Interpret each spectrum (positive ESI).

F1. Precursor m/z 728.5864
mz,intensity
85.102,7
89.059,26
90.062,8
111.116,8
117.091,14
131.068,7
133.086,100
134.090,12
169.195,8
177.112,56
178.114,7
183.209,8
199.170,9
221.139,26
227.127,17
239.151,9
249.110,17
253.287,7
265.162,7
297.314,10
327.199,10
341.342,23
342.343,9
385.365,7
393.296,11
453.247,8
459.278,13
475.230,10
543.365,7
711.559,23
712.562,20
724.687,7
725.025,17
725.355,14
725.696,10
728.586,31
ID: [M+NH4]+ of C38H78O11; a weak lead is CCCCCCCCCCCCCCCCCCOCCOCCOCCOCCOCCOCCOCCOCCOCCOCCO or something close to it. Class: Organooxygen compounds. Elutes at 8.3 min.
Candidates for C38H78O11 [M+NH4]+, with the chance of each: CCCCCCCCCCCCCCCCCCOCCOCCOCCOCCOCCOCCOCCOCCOCCOCCO: 0.38; not listed: 0.62
Fragment ions: 728.586 C38H82NO11+ (precursor); 711.559 C38H79O11+; 459.278 C20H43O11+; 385.365 C24H49O3+; 341.342 C22H45O2+; 297.314 C20H41O+; 253.287 C18H37+; 227.127 C12H19O4+; 199.170 C12H23O2+; 169.195 C12H25+; 117.091 C6H13O2+; 111.116 C8H15+; 85.102 C6H13+

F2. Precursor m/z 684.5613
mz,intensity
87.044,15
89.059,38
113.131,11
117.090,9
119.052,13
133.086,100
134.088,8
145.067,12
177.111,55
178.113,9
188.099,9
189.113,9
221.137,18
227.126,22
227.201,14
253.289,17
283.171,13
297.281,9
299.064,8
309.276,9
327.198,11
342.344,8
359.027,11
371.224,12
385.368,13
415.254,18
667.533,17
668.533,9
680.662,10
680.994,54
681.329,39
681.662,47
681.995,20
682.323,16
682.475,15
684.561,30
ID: Composition C36H78NO10+; not identified further. This scan alone may not settle the call. Elutes at 8.4 min.

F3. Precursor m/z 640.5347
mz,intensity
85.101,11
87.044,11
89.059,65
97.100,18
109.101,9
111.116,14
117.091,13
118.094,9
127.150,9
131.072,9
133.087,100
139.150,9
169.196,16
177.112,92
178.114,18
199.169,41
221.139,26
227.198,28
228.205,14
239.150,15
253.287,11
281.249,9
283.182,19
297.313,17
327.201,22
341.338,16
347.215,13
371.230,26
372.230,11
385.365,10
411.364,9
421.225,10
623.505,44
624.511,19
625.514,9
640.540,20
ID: [M+NH4]+ of C34H70O9; a weak lead is CCCCCCCCCCCCCCCCCCOCCOCCOCCOCCOCCOCCOCCOCCO or something close to it. Class: Organooxygen compounds. Elutes at 8.4 min.
Candidates for C34H70O9 [M+NH4]+, with the chance of each: CCCCCCCCCCCCCCCCCCOCCOCCOCCOCCOCCOCCOCCOCCO: 0.43; not listed: 0.57
Fragment ions: 640.540 C34H74NO9+ (precursor); 623.505 C34H71O9+; 371.230 C16H35O9+; 327.201 C14H31O8+; 281.249 C18H33O2+; 239.150 C10H23O6+; 199.169 C12H23O2+; 169.196 C12H25+; 117.091 C6H13O2+; 111.116 C8H15+; 109.101 C8H13+; 87.044 C4H7O2+; 85.101 C6H13+

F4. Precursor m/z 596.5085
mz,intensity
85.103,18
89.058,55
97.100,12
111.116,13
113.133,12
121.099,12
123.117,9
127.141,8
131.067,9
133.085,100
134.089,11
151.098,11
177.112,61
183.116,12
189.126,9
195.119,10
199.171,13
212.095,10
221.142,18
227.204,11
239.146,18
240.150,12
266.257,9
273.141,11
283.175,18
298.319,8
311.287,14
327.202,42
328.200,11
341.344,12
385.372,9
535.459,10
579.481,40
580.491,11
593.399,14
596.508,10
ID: C32H70NO8+; most likely C32H66O8 as [M+NH4]+. No structure assigned. Elutes at 8.4 min.
Candidates for C32H66O8 [M+NH4]+, with the chance of each: CCCCCCCCCCCCCCCCCCOCCOCCOCCOCCOCCOCCOCCO: 0.52; not listed: 0.48
Fragment ions: 596.508 C32H70NO8+ (precursor); 579.481 C32H67O8+; 535.459 C30H63O7+; 327.202 C14H31O8+; 283.175 C12H27O7+; 221.142 C13H19NO2+•; 199.171 C12H23O2+; 189.126 C13H17O+; 183.116 C14H15+; 151.098 C9H13NO+•; 123.117 C9H15+; 113.133 C8H17+; 111.116 C8H15+

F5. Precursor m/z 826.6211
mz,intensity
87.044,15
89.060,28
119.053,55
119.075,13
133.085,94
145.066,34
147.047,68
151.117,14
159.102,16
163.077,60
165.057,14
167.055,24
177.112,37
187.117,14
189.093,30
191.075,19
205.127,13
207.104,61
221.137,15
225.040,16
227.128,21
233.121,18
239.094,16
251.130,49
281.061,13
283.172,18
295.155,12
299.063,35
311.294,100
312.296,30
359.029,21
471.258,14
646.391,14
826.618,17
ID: Fragments with one fitting formula: 89.060 C4H9O2+, 87.044 C4H7O2+. Possible markers: 89.060 (polyethylene glycol unit). Elutes at 8.5 min.

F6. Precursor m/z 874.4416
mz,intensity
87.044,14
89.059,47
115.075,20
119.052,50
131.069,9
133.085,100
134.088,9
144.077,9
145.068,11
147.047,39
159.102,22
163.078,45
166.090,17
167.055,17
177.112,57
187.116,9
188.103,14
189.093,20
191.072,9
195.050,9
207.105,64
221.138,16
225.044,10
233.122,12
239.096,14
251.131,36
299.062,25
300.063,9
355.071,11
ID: Fragments with one fitting formula: 89.059 C4H9O2+, 87.044 C4H7O2+. Possible markers: 89.059 (polyethylene glycol unit). Elutes at 8.5 min.

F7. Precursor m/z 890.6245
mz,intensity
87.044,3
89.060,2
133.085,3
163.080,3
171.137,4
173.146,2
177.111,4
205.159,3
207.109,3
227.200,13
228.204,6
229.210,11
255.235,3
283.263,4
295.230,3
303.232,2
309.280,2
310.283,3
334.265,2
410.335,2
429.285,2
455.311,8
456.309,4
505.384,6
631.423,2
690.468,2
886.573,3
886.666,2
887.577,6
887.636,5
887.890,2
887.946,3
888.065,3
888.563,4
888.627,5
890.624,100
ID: Fragments with one fitting formula: 89.060 C4H9O2+, 87.044 C4H7O2+. Possible markers: 89.060 (polyethylene glycol unit). Elutes at 8.8 min.

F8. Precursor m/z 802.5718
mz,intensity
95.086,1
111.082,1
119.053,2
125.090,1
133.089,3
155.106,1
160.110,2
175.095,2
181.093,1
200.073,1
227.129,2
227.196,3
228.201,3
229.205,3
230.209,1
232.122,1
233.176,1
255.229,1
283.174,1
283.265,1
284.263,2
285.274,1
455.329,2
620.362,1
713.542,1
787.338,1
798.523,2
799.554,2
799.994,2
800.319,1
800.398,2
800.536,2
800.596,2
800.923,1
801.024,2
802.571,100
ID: Best ion formula, uncertain: C42H82NaO12+. The selected precursor is its M+1 isotope peak. Elutes at 8.8 min.

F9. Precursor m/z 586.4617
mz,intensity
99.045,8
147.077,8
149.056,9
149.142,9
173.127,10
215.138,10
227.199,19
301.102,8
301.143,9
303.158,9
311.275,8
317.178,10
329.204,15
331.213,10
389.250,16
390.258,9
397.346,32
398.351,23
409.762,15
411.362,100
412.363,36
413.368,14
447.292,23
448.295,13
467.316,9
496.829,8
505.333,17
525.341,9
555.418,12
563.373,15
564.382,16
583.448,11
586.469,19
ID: Best ion formula, uncertain: C40H60NO2+. Elutes at 8.9 min.

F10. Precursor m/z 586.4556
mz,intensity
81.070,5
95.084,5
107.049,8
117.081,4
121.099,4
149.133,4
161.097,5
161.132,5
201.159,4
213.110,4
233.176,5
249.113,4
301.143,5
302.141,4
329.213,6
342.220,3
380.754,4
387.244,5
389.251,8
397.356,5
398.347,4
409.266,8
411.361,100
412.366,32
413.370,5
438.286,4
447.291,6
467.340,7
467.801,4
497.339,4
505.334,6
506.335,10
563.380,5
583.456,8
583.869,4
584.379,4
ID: Best ion formula, uncertain: C37H61O5+. The selected precursor is its M+1 isotope peak. Elutes at 8.9 min.

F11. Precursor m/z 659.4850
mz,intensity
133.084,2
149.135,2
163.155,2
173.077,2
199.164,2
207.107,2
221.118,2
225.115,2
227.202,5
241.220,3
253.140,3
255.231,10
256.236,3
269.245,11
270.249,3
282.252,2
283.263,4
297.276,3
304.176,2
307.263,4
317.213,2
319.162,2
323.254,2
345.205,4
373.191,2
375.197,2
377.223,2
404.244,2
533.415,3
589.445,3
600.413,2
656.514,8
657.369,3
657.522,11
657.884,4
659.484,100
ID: Best ion formula, uncertain: C40H67O7+. This scan alone may not settle the call. Elutes at 9.2 min.

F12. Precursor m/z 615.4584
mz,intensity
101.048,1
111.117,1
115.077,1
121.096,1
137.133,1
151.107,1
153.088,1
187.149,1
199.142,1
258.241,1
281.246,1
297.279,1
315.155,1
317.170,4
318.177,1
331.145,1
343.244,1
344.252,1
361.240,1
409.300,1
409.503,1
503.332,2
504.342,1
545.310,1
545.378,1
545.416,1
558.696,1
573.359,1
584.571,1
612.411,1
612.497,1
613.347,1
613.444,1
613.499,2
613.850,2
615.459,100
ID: Fragments with one fitting formula: 137.133 C10H17+, 111.117 C8H15+. Elutes at 9.3 min.

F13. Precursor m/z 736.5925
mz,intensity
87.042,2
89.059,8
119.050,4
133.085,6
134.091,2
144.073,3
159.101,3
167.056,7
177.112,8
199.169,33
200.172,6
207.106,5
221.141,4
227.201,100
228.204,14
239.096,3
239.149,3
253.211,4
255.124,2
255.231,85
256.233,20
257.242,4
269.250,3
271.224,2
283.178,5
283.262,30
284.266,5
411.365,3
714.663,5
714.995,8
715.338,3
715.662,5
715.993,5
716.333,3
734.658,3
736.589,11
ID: C40H82NO10+; most likely C40H78O10 as [M+NH4]+. No structure assigned. Class: Glycerolipids. This scan alone may not settle the call. Elutes at 9.3 min.
Candidates for C40H78O10 [M+NH4]+, with the chance of each: CCCCCCCCCCCCCC(=O)OCCOCCOCCOCCOCCOCCOCCOC(=O)CCCCCCCCCCC (in silico): 0.15; not listed: 0.85
Fragment ions: 736.589 C40H82NO10+ (precursor); 283.262 C18H35O2+; 255.231 C16H31O2+; 227.201 C14H27O2+; 199.169 C12H23O2+; 167.056 C5H11O6+

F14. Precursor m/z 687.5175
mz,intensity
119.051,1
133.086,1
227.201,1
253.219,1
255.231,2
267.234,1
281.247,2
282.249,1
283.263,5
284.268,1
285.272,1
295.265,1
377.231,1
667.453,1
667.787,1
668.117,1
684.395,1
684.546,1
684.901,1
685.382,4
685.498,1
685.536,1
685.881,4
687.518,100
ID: Best ion formula, uncertain: C42H71O7+. This scan alone may not settle the call. Elutes at 9.6 min.

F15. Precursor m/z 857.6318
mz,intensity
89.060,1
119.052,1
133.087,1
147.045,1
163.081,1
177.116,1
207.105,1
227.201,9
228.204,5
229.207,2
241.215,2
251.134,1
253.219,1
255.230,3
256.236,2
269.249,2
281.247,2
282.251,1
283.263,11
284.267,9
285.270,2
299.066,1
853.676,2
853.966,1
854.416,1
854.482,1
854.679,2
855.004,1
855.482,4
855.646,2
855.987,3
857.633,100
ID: [M+Na]+ of C46H90O12; a weak lead is CCCCCCCCCCCCCCCC(=O)OCCOCCOCCOCCOCCOCCOCCOCCOCCOC(=O)CCCCCCCCCCC or something close to it. Elutes at 9.6 min.

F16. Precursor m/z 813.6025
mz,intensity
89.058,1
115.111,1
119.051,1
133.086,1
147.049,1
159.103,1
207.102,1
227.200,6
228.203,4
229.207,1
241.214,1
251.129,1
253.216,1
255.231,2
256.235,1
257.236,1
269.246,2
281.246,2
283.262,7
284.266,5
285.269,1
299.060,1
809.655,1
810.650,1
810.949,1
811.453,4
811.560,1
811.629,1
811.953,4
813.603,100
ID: Best ion formula, uncertain: C44H86NaO11+. Another ion of the same compound would help confirm this. Elutes at 9.6 min.

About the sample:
Sample origin: Homo sapiens
MS platform: maXis
Study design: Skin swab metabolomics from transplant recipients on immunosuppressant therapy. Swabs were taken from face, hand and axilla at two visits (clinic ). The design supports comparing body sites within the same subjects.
Sample metadata: method: reverse phase C18, ESI positive, maXis Impact HD; time: clinic visit; clinical group: transplant recipients, chronic illness; material: hand skin swab; side: Right; treatment: immunosuppressant therapy after organ transplant; extract: methanol 100%
Title: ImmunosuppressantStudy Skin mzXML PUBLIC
